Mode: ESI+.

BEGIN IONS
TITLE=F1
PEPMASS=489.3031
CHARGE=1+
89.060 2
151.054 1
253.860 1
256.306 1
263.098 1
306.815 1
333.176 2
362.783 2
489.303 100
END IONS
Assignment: Ion formula C23H46NaO9+; adduct and structure open. This ion alone may not settle the call. Retention 13.5 min.

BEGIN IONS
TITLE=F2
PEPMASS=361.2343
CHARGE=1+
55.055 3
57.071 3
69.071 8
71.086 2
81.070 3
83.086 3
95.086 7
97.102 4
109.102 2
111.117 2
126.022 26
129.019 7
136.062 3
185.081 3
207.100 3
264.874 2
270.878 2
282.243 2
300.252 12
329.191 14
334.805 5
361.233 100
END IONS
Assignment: Fragments with one fitting formula: 136.062 C5H6N5+, 129.019 C5H5O4+, 111.117 C8H15+, 109.102 C8H13+, 97.102 C7H13+, 95.086 C7H11+, 83.086 C6H11+, 81.070 C6H9+, 71.086 C5H11+, 69.071 C5H9+, 57.071 C4H9+. Retention 13.5 min.

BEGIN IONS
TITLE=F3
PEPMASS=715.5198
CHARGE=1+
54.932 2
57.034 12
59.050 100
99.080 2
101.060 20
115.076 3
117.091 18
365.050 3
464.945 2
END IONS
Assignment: Likely PPG (12), CC(O)COC(C)COC(C)COC(C)COC(C)COC(C)COC(C)COC(C)COC(C)COC(C)COC(C)COC(C)CO (C36H74O13, [M+H]+). Class: Organooxygen compounds. Confidence 0.90. Retention 13.5 min.
Structure candidates for C36H74O13 [M+H]+, most likely first: PPG (12), CC(O)COC(C)COC(C)COC(C)COC(C)COC(C)COC(C)COC(C)COC(C)COC(C)COC(C)COC(C)CO: 0.90 | other: 0.10
Peak assignments: 57.034 C3H5O+ | 59.050 C3H7O+ | 101.060 C5H9O2+ | 117.091 C6H13O2+

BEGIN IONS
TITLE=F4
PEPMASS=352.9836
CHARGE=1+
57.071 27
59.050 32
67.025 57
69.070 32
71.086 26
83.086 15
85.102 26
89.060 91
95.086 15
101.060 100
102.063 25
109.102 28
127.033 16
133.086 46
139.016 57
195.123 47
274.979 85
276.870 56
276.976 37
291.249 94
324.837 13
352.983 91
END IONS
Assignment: Fragments with one fitting formula: 133.086 C6H13O3+, 109.102 C8H13+, 101.060 C5H9O2+, 95.086 C7H11+, 89.060 C4H9O2+, 85.102 C6H13+, 83.086 C6H11+, 71.086 C5H11+, 69.070 C5H9+, 57.071 C4H9+. Retention 13.5 min.

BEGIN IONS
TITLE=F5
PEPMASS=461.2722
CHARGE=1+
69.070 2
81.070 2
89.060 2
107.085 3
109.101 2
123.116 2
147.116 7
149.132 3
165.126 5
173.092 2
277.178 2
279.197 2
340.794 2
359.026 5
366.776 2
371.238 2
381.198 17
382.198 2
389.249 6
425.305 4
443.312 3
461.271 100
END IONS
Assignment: Fragments with one fitting formula: 173.092 C7H13N2O3+, 109.101 C8H13+, 107.085 C8H11+, 89.060 C4H9O2+, 81.070 C6H9+, 69.070 C5H9+. Retention 13.5 min.

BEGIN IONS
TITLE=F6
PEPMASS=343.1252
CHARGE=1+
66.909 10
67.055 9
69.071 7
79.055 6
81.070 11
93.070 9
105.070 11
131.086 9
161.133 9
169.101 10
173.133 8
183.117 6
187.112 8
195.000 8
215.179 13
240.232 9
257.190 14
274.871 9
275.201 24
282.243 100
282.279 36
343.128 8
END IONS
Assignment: Fragments with one fitting formula: 161.133 C12H17+, 131.086 C10H11+, 105.070 C8H9+, 93.070 C7H9+, 81.070 C6H9+, 79.055 C6H7+, 69.071 C5H9+, 67.055 C5H7+. Retention 13.5 min.

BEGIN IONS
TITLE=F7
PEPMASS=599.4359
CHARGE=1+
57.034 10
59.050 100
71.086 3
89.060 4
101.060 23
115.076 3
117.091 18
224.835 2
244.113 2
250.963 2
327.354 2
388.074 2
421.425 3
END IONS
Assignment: [M+H]+ of C30H62O11; a weak lead is CC(O)COC(C)COC(C)COC(C)COC(C)COCC(C)OCC(C)OCC(C)OCC(C)OCC(C)O or something close to it. Confidence 0.52. Retention 13.5 min.
Structure candidates for C30H62O11 [M+H]+, most likely first: PPG (10), CC(O)COC(C)COC(C)COC(C)COC(C)COC(C)COC(C)COC(C)COC(C)COC(C)CO: 0.30 | CC(O)COC(C)COC(C)COC(C)COC(C)COCC(C)OCC(C)OCC(C)OCC(C)OCC(C)O: 0.13 | other: 0.57
Peak assignments: 57.034 C3H5O+ | 59.050 C3H7O+ | 89.060 C4H9O2+ | 101.060 C5H9O2+ | 117.091 C6H13O2+

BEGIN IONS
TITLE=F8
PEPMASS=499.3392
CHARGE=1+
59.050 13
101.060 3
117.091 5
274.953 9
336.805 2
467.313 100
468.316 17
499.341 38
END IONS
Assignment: C29H48NaO5+; most likely C29H48O5 as [M+Na]+. No structure assigned. Confidence 0.73. Retention 13.5 min.
Peak assignments: 59.050 C3H7O+ | 117.091 C6H13O2+ | 467.313 C28H44NaO4+ | 499.341 C29H48NaO5+ (precursor)

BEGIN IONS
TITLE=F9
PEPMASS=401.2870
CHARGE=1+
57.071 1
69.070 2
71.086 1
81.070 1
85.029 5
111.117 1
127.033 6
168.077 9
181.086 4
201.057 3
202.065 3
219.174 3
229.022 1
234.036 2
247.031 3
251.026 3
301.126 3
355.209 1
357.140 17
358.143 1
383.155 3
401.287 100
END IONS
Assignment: Fragments with one fitting formula: 168.077 C7H10N3O2+, 111.117 C8H15+, 85.029 C4H5O2+, 81.070 C6H9+, 71.086 C5H11+, 69.070 C5H9+, 57.071 C4H9+. Retention 13.5 min.

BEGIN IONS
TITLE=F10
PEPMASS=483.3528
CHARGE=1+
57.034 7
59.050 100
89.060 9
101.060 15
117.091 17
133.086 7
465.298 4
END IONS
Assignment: [M+H]+ of C24H50O9; best candidate, uncertain: PPG (8), CC(O)COC(C)COC(C)COC(C)COC(C)COC(C)COC(C)COC(C)CO. Confidence 0.58. Retention 13.6 min.
Structure candidates for C24H50O9 [M+H]+, most likely first: PPG (8), CC(O)COC(C)COC(C)COC(C)COC(C)COC(C)COC(C)COC(C)CO: 0.58 | other: 0.42
Peak assignments: 57.034 C3H5O+ | 59.050 C3H7O+ | 89.060 C4H9O2+ | 101.060 C5H9O2+ | 117.091 C6H13O2+ | 133.086 C6H13O3+

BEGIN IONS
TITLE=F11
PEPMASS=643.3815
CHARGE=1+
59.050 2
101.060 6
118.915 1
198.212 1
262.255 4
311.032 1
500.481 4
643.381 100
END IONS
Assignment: Best ion formula, uncertain: C35H56NaO9+. Retention 13.6 min.

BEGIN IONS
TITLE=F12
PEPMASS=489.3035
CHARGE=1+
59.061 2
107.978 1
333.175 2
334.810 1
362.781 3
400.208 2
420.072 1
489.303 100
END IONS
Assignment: Ion formula C23H46NaO9+; adduct and structure open. This ion alone may not settle the call. Retention 13.6 min.

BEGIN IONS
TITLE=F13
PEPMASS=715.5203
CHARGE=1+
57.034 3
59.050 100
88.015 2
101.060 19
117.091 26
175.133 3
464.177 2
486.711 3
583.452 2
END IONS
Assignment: Likely PPG (12), CC(O)COC(C)COC(C)COC(C)COC(C)COC(C)COC(C)COC(C)COC(C)COC(C)COC(C)COC(C)CO (C36H74O13, [M+H]+). Confidence 0.89. Retention 13.6 min.
Structure candidates for C36H74O13 [M+H]+, most likely first: PPG (12), CC(O)COC(C)COC(C)COC(C)COC(C)COC(C)COC(C)COC(C)COC(C)COC(C)COC(C)COC(C)CO: 0.89 | other: 0.11
Peak assignments: 59.050 C3H7O+ | 101.060 C5H9O2+ | 117.091 C6H13O2+

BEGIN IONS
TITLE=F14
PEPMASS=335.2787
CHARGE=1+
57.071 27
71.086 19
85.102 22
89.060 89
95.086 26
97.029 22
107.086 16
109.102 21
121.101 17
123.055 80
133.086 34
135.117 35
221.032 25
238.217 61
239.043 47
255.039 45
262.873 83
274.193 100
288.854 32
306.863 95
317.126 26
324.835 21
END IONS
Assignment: Best ion formula, uncertain: C18H39O5+. Much of the strong signal is not assigned to this ion. Retention 13.6 min.

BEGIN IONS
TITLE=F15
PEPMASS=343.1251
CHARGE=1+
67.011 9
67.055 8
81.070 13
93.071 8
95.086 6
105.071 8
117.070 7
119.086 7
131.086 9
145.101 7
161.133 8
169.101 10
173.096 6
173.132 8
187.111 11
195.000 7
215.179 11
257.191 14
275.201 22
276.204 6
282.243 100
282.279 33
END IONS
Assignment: Fragments with one fitting formula: 161.133 C12H17+, 145.101 C11H13+, 131.086 C10H11+, 119.086 C9H11+, 117.070 C9H9+, 105.071 C8H9+, 95.086 C7H11+, 93.071 C7H9+, 81.070 C6H9+, 67.055 C5H7+. Retention 13.6 min.

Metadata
Organism: Bathymodiolus azoricus
MS platform: Q Exactive
Preparation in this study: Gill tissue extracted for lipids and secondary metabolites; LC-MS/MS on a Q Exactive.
Material: gill tissue
Dataset: Bathymodiolus comp
